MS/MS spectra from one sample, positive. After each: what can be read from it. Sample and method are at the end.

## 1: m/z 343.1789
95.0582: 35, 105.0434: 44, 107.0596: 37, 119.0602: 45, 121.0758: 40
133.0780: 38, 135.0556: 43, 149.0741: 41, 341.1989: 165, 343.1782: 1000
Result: Fragments with one fitting formula: 119.0602 C7H7N2+. Observed at 206 s.

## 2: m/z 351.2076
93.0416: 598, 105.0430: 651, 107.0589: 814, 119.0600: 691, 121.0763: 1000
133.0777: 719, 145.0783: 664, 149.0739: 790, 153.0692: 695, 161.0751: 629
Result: Fragments with one fitting formula: 119.0600 C7H7N2+. Observed at 212 s.

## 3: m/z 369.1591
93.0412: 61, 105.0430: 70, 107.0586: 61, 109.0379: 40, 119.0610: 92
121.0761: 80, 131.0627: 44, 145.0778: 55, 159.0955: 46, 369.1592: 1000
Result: Unknown. Observed at 205 s.

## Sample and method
Organism: Sarcophyton glaucum
Instrument: maXis
Study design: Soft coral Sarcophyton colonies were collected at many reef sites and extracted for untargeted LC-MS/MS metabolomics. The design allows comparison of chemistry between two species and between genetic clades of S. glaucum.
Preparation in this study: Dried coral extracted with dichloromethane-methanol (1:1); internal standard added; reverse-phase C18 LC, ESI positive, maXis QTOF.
This injection: genotype: clade D; material: soft coral tissue, dried; extract: dichloromethane-methanol (1:1); latitude and longitude as deposited: 7.21 N, 134.38 E; method: C18 reverse phase, ESI positive, maXis
Project: Sarcophyton coral samples from Palau
